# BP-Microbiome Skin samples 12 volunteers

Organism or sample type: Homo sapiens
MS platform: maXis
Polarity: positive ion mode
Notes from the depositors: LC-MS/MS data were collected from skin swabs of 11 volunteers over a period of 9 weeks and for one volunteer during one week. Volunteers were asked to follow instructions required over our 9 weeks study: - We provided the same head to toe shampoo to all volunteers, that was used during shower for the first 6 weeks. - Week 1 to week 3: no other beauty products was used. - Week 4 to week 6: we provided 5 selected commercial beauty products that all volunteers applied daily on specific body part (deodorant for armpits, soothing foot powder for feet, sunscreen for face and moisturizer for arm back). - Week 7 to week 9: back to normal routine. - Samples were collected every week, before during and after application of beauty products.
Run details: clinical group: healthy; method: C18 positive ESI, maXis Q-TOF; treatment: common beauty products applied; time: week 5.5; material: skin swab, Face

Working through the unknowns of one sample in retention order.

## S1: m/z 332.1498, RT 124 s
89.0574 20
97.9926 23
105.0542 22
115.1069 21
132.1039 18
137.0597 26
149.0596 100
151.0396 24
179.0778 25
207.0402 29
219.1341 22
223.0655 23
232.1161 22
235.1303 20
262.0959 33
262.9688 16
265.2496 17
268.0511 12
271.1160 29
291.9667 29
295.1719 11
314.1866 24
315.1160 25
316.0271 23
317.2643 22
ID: Best ion formula, uncertain: C18H22NO5+. A better scan would help confirm this. Some main peaks are unassigned, so the spectrum may be mixed.

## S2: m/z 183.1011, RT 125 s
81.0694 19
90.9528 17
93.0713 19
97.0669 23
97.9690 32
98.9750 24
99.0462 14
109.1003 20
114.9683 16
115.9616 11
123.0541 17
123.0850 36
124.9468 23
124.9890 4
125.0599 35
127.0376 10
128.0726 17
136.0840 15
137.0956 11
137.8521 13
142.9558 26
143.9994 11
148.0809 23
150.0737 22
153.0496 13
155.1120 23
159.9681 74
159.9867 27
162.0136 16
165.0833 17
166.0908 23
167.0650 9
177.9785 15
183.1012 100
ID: Best ion formula, uncertain: C10H15O3+. Some main peaks are unassigned, so the spectrum may be mixed.

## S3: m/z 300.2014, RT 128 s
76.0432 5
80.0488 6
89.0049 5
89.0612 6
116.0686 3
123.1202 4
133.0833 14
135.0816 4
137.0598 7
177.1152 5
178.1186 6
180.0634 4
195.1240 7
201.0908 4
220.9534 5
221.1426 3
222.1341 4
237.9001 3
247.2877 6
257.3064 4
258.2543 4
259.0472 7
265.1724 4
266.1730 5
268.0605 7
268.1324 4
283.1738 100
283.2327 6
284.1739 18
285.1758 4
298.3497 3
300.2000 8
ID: Neutral losses: NH3 to 283.1738. No formula scored well. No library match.

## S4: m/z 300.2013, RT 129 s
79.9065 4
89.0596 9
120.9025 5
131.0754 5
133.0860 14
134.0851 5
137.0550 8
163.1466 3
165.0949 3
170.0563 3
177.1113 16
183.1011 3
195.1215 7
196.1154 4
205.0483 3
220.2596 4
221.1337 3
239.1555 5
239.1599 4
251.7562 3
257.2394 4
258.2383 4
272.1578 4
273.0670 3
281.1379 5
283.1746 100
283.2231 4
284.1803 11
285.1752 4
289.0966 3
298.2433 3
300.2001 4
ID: Neutral losses: NH3 to 283.1746. Low-mass fragments fit 89.0596 C4H9O2+. No formula scored well. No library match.

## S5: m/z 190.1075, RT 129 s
117.9350 9
118.0905 12
119.0907 10
128.0658 11
130.1212 7
140.1137 16
144.1024 100 C7H14NO2+ loss of CH2O2
145.1030 20
155.1075 7
170.9518 8
172.0940 16
187.2372 5
190.1083 31 C8H16NO4+ precursor
ID: Composition C8H16NO4+; not identified further. Class: Carboxylic acids and derivatives. A better scan would help confirm this. (p = 0.97)

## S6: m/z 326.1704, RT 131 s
82.8655 13
95.0610 16 C5H7N2+
121.0337 13
126.0045 12
138.1020 10 C7H12N3+ loss of C8H12O5
139.1130 20 C9H15O+ loss of C6H9N3O4
153.0914 19 C9H13O2+ loss of C6H11N3O3
156.0721 13
186.1236 17 C8H16N3O2+ loss of C7H8O3
188.0460 13
188.1250 9
209.1047 17
216.1485 11 C13H18N3+ loss of C2H6O5
226.2626 15
228.1203 12
235.1333 16 C14H19O3+ loss of CH5N3O2
236.1790 20
240.0267 9
243.0173 6
249.0132 16
253.1302 15
253.1555 13 C13H21N2O3+ loss of C2H3NO2
262.1493 12
264.1854 10
265.1591 24
266.0855 7
269.0479 11
277.1292 11
280.1633 75 C14H22N3O3+ loss of CH2O2
281.1730 13
283.1448 17
286.2777 11
296.9539 10
303.3460 7
309.2431 5
326.1707 100 C15H24N3O5+ precursor
ID: C15H24N3O5+; most likely C15H23N3O5 as [M+H]+. No structure assigned. Class: Carboxylic acids and derivatives. A better scan would help confirm this. (p = 0.76).
Structure candidates for C15H23N3O5 [M+H]+, most likely first: O=C(O)CCCCCCCC(=O)NC(Cc1cnc[nH]1)C(=O)O (in silico) 14%; not listed 86%

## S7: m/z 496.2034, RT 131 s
110.9728 11
137.0667 15
170.0576 12
180.0820 19 C13H10N+
182.0777 14
185.0791 100 C9H13O4+
186.0856 12
204.9800 14
209.0785 11
223.0832 16
227.0856 13 C18H11+
228.0603 14
228.0903 14
255.1299 12
264.0949 11
281.0953 12
282.0687 12
282.1154 17 C10H20NO8+
299.1125 14 C14H19O7+ loss of C6H15NO6
309.1592 18
311.1078 18
312.1164 15
314.2096 14
317.1576 20 C15H25O7+ loss of C5H9NO6
317.2049 10
318.1119 16
347.1226 14
347.2168 13
348.1546 14
391.0993 11
423.2361 14
428.8123 16
439.1406 14 C17H27O13+ loss of C3H7N
450.2369 11
483.3508 13
494.2417 11
ID: [M+NH4]+ of C20H30O13; a weak lead is Kelampayoside A, COc1cc(OC2OC(COC3OCC(O)(CO)C3O)C(O)C(O)C2O)cc(OC)c1OC or something close to it. A better scan would help confirm this. (p = 0.53).
Structure candidates for C20H30O13 [M+NH4]+, most likely first: COc1cc(OC2OC(COC3OCC(O)C(O)C3O)C(O)C(O)C2O)cc(OC)c1OC 12%; COc1cc(OC2OC(COC3OC(CO)C(O)C3O)C(O)C(O)C2O)cc(OC)c1OC 7%; Kelampayoside A, COc1cc(OC2OC(COC3OCC(O)(CO)C3O)C(O)C(O)C2O)cc(OC)c1OC 5%; not listed 76%

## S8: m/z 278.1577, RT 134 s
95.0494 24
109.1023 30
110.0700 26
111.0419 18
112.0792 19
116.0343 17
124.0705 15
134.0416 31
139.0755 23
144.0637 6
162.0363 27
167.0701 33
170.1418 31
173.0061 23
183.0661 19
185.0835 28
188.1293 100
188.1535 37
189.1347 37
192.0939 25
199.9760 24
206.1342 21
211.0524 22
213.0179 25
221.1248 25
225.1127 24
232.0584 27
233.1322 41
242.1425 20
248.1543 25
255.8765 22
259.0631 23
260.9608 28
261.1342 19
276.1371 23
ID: Low-mass fragments fit 116.0343 C4H6NO3+, 109.1023 C8H13+. No formula scored well. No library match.

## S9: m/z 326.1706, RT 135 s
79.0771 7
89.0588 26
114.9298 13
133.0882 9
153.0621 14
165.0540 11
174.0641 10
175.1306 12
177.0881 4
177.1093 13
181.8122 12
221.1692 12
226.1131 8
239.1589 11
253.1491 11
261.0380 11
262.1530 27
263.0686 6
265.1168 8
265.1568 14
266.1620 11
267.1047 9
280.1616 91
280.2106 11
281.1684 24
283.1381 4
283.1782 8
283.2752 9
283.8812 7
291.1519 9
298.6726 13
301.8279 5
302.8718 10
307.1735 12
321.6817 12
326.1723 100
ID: Best ion formula, uncertain: C15H24N3O5+. A better scan would help confirm this.

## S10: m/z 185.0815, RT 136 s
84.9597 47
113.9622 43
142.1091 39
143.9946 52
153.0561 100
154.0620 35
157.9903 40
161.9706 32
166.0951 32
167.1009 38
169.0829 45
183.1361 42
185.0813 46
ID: Composition C9H13O4+; not identified further. A better scan would help confirm this. Some main peaks are unassigned, so the spectrum may be mixed.

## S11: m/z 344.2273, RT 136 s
88.9674 3
89.0601 13 C4H9O2+ from *CCOCCO
90.0637 4
92.8988 4
133.0872 21 C6H13O3+ from *CCOCCOCCO
134.0877 3
150.9174 4
155.0680 4
159.0776 7
163.0735 4
165.0540 4 C9H9O3+ loss of C5H25NO5
175.1227 4
176.1010 4
177.1108 11 C8H17O4+ from *CCOCCOCCOCCO
178.1107 3
179.1203 3
181.0544 3
185.0815 14 C9H13O4+ loss of C5H21NO4
203.0605 4
222.1400 3
223.1604 4
255.1585 4
262.8430 4
283.1747 4
291.1147 4
300.1467 3
307.1178 4
309.2026 4
318.0375 4
325.0886 5
326.8221 4
327.2020 100 C14H31O8+ loss of NH3
328.2042 22
329.1118 4
329.2075 5
344.2260 19 C14H34NO8+ precursor
ID: heptaethylene glycol, OCCOCCOCCOCCOCCOCCOCCO; C14H30O8, [M+NH4]+. No standard was run. Class: Organooxygen compounds. A better scan would help confirm this. (p = 0.91).
Structure candidates for C14H30O8 [M+NH4]+, most likely first: heptaethylene glycol, OCCOCCOCCOCCOCCOCCOCCO 91%; not listed 9%

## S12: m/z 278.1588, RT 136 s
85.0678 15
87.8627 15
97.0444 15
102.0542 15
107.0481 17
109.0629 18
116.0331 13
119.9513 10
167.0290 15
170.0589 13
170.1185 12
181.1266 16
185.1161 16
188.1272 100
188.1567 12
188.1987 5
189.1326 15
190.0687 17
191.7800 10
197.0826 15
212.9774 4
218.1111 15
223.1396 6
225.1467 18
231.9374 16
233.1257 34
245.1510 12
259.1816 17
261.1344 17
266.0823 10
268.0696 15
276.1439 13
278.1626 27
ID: Low-mass fragments fit 170.1185 C9H16NO2+, 116.0331 C4H6NO3+, 102.0542 C4H8NO2+. Ranked ion formulas (unconfirmed): C12H24NO6+, score 0.34. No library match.

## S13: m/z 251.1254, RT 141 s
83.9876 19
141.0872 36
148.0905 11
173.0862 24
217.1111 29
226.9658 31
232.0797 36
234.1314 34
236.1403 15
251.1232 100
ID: Best ion formula, uncertain: C12H20NaO4+. A better scan would help confirm this. Some main peaks are unassigned, so the spectrum may be mixed.

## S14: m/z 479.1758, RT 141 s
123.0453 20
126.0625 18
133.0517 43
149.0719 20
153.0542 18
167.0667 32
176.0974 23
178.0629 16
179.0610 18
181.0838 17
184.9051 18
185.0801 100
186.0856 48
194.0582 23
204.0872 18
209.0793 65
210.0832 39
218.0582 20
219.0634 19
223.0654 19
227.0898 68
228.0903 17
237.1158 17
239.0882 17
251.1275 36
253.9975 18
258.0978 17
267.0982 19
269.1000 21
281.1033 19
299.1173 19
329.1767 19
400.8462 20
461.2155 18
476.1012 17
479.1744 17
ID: [M+H]+ of C20H30O13; a weak lead is Kelampayoside A, COc1cc(OC2OC(COC3OCC(O)(CO)C3O)C(O)C(O)C2O)cc(OC)c1OC or something close to it. Some main peaks are unassigned, so the spectrum may be mixed.

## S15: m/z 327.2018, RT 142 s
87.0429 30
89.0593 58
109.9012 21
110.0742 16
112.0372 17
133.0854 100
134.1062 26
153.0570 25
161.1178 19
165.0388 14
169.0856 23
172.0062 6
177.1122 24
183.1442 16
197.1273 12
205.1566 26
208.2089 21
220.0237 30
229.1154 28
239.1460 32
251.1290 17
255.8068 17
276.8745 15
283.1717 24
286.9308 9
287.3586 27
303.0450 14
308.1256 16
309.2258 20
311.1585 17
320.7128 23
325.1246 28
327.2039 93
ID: [M+H]+ of C14H30O8; best candidate, uncertain: heptaethylene glycol, OCCOCCOCCOCCOCCOCCOCCO.
